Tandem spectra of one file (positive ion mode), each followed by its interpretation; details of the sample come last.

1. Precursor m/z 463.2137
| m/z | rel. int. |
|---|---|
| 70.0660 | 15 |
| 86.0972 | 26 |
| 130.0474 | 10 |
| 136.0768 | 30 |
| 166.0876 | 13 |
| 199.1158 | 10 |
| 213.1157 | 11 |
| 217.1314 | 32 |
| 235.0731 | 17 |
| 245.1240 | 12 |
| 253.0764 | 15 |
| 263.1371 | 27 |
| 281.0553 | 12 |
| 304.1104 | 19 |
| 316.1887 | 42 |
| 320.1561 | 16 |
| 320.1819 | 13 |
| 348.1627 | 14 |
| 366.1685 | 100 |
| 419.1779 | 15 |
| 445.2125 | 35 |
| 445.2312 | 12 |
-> C20H32N4NaO7+; most likely C20H32N4O7 as [M+Na]+. No structure assigned. This ion alone may not settle the call. It comes off at 10.5 min.
Annotated peaks: 70.0660: C4H8N+; 86.0972: C5H12N+; 130.0474: C3H9NNaO3+; 136.0768: C8H10NO+; 199.1158: C6H16N4NaO2+; 213.1157: C14H15NO+•; 217.1314: C11H18N2NaO+; 245.1240: C9H17N4O4+; 304.1104: C9H19N3NaO7+; 419.1779: C19H28N2NaO7+ loss of CH4N2

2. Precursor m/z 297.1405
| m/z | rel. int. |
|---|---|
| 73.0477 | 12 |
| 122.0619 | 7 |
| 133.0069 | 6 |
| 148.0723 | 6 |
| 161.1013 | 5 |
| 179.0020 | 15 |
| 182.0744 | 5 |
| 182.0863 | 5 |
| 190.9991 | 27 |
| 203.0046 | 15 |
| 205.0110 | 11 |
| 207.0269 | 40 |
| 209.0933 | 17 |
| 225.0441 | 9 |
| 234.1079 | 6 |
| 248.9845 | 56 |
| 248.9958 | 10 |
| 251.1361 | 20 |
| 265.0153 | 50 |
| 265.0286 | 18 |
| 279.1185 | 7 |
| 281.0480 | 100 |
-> Likely siloxane background ion. It comes off at 10.5 min.

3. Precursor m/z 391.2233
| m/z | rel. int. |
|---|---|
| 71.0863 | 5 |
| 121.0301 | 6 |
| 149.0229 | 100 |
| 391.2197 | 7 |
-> Tentative composition C24H32NaO3+. It comes off at 10.5 min.
Annotated peaks: 71.0863: C5H11+; 149.0229: C8H5O3+

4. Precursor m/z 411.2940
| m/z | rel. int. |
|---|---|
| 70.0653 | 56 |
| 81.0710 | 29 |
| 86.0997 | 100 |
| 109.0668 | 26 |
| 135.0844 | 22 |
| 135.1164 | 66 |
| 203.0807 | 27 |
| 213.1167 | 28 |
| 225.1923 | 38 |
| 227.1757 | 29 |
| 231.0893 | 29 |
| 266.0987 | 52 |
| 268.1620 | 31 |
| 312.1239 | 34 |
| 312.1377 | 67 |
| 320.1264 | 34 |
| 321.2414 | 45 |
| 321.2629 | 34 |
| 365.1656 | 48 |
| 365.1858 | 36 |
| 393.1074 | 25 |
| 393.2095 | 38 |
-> Low-mass fragments fit 135.1164 C10H15+, 81.0710 C6H9+, 70.0653 C4H8N+. It comes off at 10.5 min.

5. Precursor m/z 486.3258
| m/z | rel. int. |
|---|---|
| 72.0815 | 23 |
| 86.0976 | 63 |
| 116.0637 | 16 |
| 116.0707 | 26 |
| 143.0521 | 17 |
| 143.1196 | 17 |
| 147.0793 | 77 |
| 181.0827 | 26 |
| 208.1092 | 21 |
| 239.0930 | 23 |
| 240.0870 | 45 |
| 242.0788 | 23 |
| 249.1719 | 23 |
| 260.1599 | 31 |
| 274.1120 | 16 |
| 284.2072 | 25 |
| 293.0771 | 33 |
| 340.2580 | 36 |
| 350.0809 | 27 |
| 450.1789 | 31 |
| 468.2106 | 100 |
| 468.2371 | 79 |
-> Low-mass fragments fit 116.0707 C5H10NO2+, 86.0976 C5H12N+, 72.0815 C4H10N+. It comes off at 10.5 min.

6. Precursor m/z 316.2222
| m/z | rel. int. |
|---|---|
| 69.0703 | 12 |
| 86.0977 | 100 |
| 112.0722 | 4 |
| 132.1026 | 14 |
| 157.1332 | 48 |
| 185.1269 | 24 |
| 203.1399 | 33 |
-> C15H30N3O4+; most likely C15H29N3O4 as [M+H]+. No structure assigned. It comes off at 10.5 min.

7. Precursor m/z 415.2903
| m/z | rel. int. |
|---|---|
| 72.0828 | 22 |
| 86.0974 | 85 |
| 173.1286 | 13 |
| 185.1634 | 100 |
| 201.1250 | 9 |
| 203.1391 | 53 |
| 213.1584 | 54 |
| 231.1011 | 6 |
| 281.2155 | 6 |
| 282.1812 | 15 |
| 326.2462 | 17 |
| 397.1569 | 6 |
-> C20H39N4O5+; most likely C20H38N4O5 as [M+H]+. No structure assigned. Class: Polypeptides. It comes off at 10.5 min.
Annotated peaks: 86.0974: C5H12N+; 173.1286: C8H17N2O2+; 203.1391: C9H19N2O3+; 213.1584: C11H21N2O2+; 282.1812: C14H24N3O3+

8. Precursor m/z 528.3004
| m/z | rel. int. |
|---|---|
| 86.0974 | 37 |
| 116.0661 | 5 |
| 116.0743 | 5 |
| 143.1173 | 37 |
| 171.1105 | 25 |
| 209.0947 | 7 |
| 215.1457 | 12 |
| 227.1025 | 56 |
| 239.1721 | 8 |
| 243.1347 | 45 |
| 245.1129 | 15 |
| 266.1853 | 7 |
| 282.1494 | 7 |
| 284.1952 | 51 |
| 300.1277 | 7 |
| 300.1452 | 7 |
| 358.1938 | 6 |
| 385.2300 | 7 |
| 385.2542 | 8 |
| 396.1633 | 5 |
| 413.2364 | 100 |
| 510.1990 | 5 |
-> C24H42N5O8+; most likely C24H41N5O8 as [M+H]+. No structure assigned. It comes off at 10.5 min.
Annotated peaks: 86.0974: C5H12N+; 143.1173: C7H15N2O+; 227.1025: C10H15N2O4+; 239.1721: C8H23N4O4+; 243.1347: C11H19N2O4+; 245.1129: C10H17N2O5+; 266.1853: C14H24N3O2+; 282.1494: C18H20NO2+; 284.1952: C14H26N3O3+; 300.1452: C14H22NO6+; 358.1938: C11H28N5O8+; 385.2300: C14H33N4O8+; 385.2542: C16H37N2O8+; 396.1633: C19H26NO8+

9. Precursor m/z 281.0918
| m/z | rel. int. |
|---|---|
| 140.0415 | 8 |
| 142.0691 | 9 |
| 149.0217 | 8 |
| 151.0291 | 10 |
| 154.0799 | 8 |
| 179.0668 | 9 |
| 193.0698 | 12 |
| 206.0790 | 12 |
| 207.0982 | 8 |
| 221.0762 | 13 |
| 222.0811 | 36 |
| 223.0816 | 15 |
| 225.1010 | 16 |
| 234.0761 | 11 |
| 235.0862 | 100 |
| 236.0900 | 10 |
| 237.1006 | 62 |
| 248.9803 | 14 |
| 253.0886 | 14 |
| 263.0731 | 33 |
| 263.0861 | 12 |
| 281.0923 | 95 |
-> C16H13N2O3+; most likely C16H12N2O3 as [M+H]+. No structure assigned. It comes off at 10.5 min.

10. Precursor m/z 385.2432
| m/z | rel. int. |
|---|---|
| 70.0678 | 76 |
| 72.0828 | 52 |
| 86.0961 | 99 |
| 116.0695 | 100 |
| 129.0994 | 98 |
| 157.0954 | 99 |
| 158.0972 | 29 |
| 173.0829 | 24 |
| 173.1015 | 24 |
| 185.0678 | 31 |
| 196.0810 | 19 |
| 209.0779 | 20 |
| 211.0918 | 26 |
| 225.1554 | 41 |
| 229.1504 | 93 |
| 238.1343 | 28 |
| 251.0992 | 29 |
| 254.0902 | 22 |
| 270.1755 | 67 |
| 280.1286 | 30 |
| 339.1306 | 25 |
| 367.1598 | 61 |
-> Tentative composition C18H33N4O5+. It comes off at 10.5 min.

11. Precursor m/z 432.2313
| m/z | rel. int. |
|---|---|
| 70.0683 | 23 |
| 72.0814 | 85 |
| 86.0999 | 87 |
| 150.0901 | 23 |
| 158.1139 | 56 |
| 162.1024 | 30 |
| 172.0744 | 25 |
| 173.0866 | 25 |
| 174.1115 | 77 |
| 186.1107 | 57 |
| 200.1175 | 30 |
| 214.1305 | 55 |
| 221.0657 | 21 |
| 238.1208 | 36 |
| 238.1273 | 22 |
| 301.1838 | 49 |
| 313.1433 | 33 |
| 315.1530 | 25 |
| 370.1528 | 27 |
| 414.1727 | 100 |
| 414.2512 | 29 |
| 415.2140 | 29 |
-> Low-mass fragments fit 72.0814 C4H10N+. It comes off at 10.5 min.

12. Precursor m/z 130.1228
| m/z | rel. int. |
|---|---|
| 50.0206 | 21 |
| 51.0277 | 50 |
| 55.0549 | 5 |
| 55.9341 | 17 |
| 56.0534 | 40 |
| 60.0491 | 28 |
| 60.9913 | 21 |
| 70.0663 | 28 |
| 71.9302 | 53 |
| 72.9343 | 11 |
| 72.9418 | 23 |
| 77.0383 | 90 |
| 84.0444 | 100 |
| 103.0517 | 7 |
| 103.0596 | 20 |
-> C7H16NO+; most likely C7H15NO as [M+H]+. No structure assigned. Some main peaks are unassigned, so the spectrum may be mixed. It comes off at 10.5 min.

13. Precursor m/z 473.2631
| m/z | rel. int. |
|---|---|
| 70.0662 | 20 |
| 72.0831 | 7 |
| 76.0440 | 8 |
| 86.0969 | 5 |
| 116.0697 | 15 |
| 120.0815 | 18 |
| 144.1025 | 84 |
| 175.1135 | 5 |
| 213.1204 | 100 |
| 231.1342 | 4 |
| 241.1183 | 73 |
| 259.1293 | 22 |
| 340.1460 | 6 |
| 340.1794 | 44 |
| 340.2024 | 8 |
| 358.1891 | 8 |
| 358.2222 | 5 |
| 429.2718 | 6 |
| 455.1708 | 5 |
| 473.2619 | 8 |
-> Low-mass fragments fit 144.1025 C7H14NO2+, 120.0815 C8H10N+, 116.0697 C5H10NO2+, 86.0969 C5H12N+, 70.0662 C4H8N+. It comes off at 10.5 min.

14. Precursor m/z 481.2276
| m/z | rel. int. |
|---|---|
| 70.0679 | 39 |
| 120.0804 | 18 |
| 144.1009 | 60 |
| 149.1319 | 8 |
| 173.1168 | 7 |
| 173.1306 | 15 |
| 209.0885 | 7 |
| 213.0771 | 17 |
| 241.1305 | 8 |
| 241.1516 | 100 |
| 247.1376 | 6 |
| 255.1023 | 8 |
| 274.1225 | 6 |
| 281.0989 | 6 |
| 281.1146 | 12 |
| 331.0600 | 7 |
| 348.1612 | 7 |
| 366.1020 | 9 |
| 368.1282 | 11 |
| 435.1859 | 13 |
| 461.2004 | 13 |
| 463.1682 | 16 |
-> Precursor loses C2H6O to 435.1859. Low-mass fragments fit 120.0804 C8H10N+. It comes off at 10.5 min.

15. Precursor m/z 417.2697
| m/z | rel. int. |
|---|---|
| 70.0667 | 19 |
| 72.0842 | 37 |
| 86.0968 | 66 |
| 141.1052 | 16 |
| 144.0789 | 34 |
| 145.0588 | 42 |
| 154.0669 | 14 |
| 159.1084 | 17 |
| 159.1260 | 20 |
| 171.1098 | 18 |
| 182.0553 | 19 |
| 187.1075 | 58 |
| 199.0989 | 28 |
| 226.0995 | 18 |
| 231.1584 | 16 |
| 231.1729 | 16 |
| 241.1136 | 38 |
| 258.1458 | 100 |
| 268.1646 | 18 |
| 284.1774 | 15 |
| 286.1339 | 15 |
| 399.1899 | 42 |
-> Tentative composition C19H37N4O6+. This ion alone may not settle the call. It comes off at 10.5 min.
Annotated peaks: 86.0968: C5H12N+; 182.0553: C7H8N3O3+; 187.1075: C8H15N2O3+; 199.0989: C11H11N4+; 226.0995: C15H14O2+•; 231.1584: C12H23O4+; 231.1729: C16H23O+; 241.1136: C6H17N4O6+; 258.1458: C11H20N3O4+; 268.1646: C13H22N3O3+; 284.1774: C17H22N3O+

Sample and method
Source given for the study: vinegar
Instrument: Agilent 5977B,  TripleTOF5600
Material: commercial vinegar
Data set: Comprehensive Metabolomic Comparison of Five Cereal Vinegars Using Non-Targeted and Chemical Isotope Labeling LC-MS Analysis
Tags: GC-MS, LC-MS
Repository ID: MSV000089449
